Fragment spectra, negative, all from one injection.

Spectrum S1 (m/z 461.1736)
over 30%: 425.197 [C25H29O6-],117.020 [C4H5O4-]
C25H30ClO6-; most likely C25H31ClO6 as [M-H]-. No structure assigned.

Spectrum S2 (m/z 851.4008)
over 30%: 425.197 [C25H29O6-]
5 to 30%: 381.208 [C24H29O4-],259.134 [C16H19O3-],195.066 [C10H11O4-],151.077 [C9H11O2-],133.066 [C9H9O-]
up to 5%: 407.186,397.203 [C24H29O5-],329.176 [C20H25O4-],113.024
Ion formula probably C50H59O12-.

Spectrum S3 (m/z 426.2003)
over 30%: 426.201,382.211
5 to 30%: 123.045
Ion formula C25H29O6-; adduct and structure open. What was isolated is the M+1 isotope of that ion.

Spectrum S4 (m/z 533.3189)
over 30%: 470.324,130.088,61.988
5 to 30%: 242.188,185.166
Low-mass fragments fit 130.088 C6H12NO2-. Candidate ion formulas, none certain: C24H45N4O9- 0.32. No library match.

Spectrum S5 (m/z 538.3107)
over 30%: 470.324 [C24H44N3O6-],364.185 [C16H27N3NaO5-],130.087 [C6H12NO2-]
Ion formula C25H45N3NaO8-; adduct and structure open. Another ion of the same compound would help confirm this.

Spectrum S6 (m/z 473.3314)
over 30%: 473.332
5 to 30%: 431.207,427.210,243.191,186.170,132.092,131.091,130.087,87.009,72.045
Low-mass fragments fit 130.087 C6H12NO2-, 87.009 C3H3O3-, 72.045 C3H6NO-. No formula scored well. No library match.

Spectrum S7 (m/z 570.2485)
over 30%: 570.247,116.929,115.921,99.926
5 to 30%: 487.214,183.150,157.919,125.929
Ion formula probably C29H37ClN5O5-. Another ion of the same compound would help confirm this. Much of the strong signal is not assigned to this ion.

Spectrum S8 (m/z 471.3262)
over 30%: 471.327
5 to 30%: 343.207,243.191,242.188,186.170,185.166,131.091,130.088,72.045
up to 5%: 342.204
C24H44N3O6-; most likely C24H45N3O6 as [M-H]-. No structure assigned. What was isolated is the M+1 isotope of that ion.

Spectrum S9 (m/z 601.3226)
over 30%: 601.323 [precursor],187.098 [C9H15O4-],125.097 [C8H13O-]
5 to 30%: 431.229 [C21H35O9-],123.082 [C8H11O-],97.066 [C6H9O-]
Ion formula probably C30H49O12-.

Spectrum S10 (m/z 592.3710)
over 30%: 592.373 [precursor],327.204 [C15H27N4O4-],88.040 [C3H6NO2-]
5 to 30%: 228.172 [C11H22N3O2-],210.161 [C11H20N3O-],193.135 [C11H17N2O-],154.099 [C7H12N3O-],129.103 [C6H13N2O-],115.088 [C5H11N2O-],73.040 [C2H5N2O-]
C30H50N5O7-; most likely C30H51N5O7 as [M-H]-. No structure assigned.

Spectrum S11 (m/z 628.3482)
over 30%: 628.349 [precursor],592.372 [C30H50N5O7-]
5 to 30%: 467.324 [C24H43N4O5-],410.242,327.204 [C15H27N4O4-],318.219 [C18H28N3O2-],309.193 [C15H25N4O3-],228.172 [C11H22N3O2-],193.135 [C11H17N2O-],88.040 [C3H6NO2-]
C30H51ClN5O7-; most likely C30H51N5O7 as [M+Cl]-. No structure assigned. Another ion of the same compound would help confirm this.

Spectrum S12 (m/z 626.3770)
over 30%: 498.293 [C23H40N5O7-],484.278 [C22H38N5O7-]
5 to 30%: 580.372 [C29H50N5O7-],341.219 [C16H29N4O4-],327.204 [C15H27N4O4-],285.193 [C13H25N4O3-],228.172 [C11H22N3O2-],210.161 [C11H20N3O-],141.067 [C6H9N2O2-],115.051 [C4H7N2O2-]
Ion formula C30H52N5O9-; adduct and structure open. This scan alone may not settle the call.

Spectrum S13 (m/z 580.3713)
over 30%: 580.372 [precursor],327.204 [C15H27N4O4-],196.146 [C10H18N3O-]
5 to 30%: 520.304 [C27H42N3O7-],455.325 [C23H43N4O5-],341.219 [C16H29N4O4-],214.156 [C10H20N3O2-],179.119 [C10H15N2O-],129.067 [C5H9N2O2-],88.040 [C3H6NO2-]
C29H50N5O7-; most likely C29H51N5O7 as [M-H]-. No structure assigned.

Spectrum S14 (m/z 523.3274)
over 30%: 523.327 [precursor],313.238 [C18H33O4-]
5 to 30%: 314.242
Ion formula probably C29H47O8-.

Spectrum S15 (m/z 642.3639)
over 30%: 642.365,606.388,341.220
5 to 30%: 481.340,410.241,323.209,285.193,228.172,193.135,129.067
Losses from the precursor: HCl to 606.388. Low-mass fragments fit 129.067 C5H9N2O2-. Candidate ion formulas, none certain: C31H53ClN5O7- 0.11. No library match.

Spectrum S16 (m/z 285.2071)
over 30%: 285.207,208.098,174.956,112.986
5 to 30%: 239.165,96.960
Ion formula probably C16H29O4-. Much of the strong signal is not assigned to this ion.

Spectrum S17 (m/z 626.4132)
over 30%: 626.413 [precursor],385.271 [C20H37N2O5-]
5 to 30%: 386.274
up to 5%: 477.250,387.277
C31H56N5O8-; most likely C31H57N5O8 as [M-H]-. No structure assigned. This scan alone may not settle the call.

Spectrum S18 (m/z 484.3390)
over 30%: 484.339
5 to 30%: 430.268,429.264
Ion formula probably C25H46N3O6-. This scan alone may not settle the call.

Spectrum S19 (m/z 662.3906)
over 30%: 662.391 [precursor],626.413 [C31H56N5O8-]
5 to 30%: 627.417,385.271 [C20H37N2O5-]
up to 5%: 628.419,386.274
C31H57ClN5O8-; most likely C31H57N5O8 as [M+Cl]-. No structure assigned. This scan alone may not settle the call.
Chance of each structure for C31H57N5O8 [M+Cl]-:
- CCCCCCC(C)C(O)CC(=O)NCC(=O)NC(C(=O)NC(CC(C)C)C(=O)NC(C)C(=O)NC(C)C(=O)OC)C(C)C (in silico) 12%
- none of these 88%

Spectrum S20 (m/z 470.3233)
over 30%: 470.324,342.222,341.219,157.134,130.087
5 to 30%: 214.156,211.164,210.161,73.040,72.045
Low-mass fragments fit 157.134 C8H17N2O-, 130.087 C6H12NO2-, 73.040 C2H5N2O-, 72.045 C3H6NO-. No formula scored well. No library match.

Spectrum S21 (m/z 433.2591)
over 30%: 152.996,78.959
Ion formula probably C25H37O6-. This scan alone may not settle the call. Much of the strong signal is not assigned to this ion.

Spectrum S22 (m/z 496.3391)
over 30%: 496.340 [precursor],328.188 [C15H26N3O5-],185.166 [C10H21N2O-],130.087 [C6H12NO2-]
5 to 30%: 242.188 [C12H24N3O2-]
C26H46N3O6-; most likely C26H47N3O6 as [M-H]-. No structure assigned.

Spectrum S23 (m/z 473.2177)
over 30%: 473.218 [precursor],309.207 [C18H29O4-]
5 to 30%: 310.210
Ion formula C26H33O8-; adduct and structure open. This scan alone may not settle the call.

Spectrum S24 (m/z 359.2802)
over 30%: 359.280 [precursor],75.009 [C2H3O3-],72.993 [C2HO3-]
C20H39O5-; most likely C20H40O5 as [M-H]-. No structure assigned.
Chance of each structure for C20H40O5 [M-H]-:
- O=C(O)C(O)C(O)CCCCCCCCCCCCCCCCCO (in silico) 8%
- CCCCCCCCCCCCCCCCC(O)C(O)C(O)C(=O)O (in silico) 7%
- none of these 85%

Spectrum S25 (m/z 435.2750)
over 30%: 375.254 [C23H35O4-],361.238 [C22H33O4-],153.055 [C8H9O3-]
Ion formula C25H39O6-; adduct and structure open.

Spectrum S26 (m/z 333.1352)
over 30%: 265.148 [C12H25O4S-]
5 to 30%: 96.960 [HO4S-]
up to 5%: 333.135 [precursor]
Likely Dodecyl sulfate, CCCCCCCCCCCCOS(=O)(=O)O or a close isomer (C12H26O4S, [M-H+HCOONa]-). Another ion of the same compound would help confirm this.

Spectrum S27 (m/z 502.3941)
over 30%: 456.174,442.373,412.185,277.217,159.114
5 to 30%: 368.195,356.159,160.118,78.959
Losses from the precursor: C2H4O2 to 442.373. Low-mass fragments fit 159.114 C7H15N2O2-. No formula scored well. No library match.

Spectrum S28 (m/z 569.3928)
over 30%: 569.392 [precursor],88.040 [C3H6NO2-]
5 to 30%: 399.225 [C18H31N4O6-],256.203 [C13H26N3O2-],157.135 [C8H17N2O-],115.051 [C4H7N2O2-],112.986,78.959,73.040 [C2H5N2O-]
Ion formula probably C29H53N4O7-.

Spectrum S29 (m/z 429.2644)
over 30%: 429.265 [precursor]
5 to 30%: 208.074 [C11H12O4-•],177.056 [C10H9O3-]
up to 5%: 208.039,193.050 [C10H9O4-],176.048 [C10H8O3-•],164.048 [C9H8O3-•],149.061 [C9H9O2-],136.053 [C8H8O2-•],133.066 [C9H9O-]
Ion formula probably C26H37O5-. Class: Prenol lipids.

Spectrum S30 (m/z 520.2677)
over 30%: 152.996 [C3H6O5P-],78.959 [O3P-]
5 to 30%: 433.236 [C21H38O7P-]
A weak lead: LPS 18:2, C24H44NO9P, [M-H]-.

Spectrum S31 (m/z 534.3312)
over 30%: 498.355 [C26H48N3O6-]
5 to 30%: 130.087 [C6H12NO2-]
Ion formula probably C26H49ClN3O6-.

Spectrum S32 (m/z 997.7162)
over 30%: 498.355 [C26H48N3O6-],130.087 [C6H12NO2-]
5 to 30%: 185.166 [C10H21N2O-]
Ion formula C52H97N6O12-; adduct and structure open. Another ion of the same compound would help confirm this.

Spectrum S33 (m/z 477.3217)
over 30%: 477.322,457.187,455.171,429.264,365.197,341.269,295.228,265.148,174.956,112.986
Ion formula probably C28H45O6-.

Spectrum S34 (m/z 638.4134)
over 30%: 638.414 [precursor],239.067 [C10H11N2O5-]
5 to 30%: 240.071
C32H56N5O8-; most likely C32H57N5O8 as [M-H]-. No structure assigned. This scan alone may not settle the call.
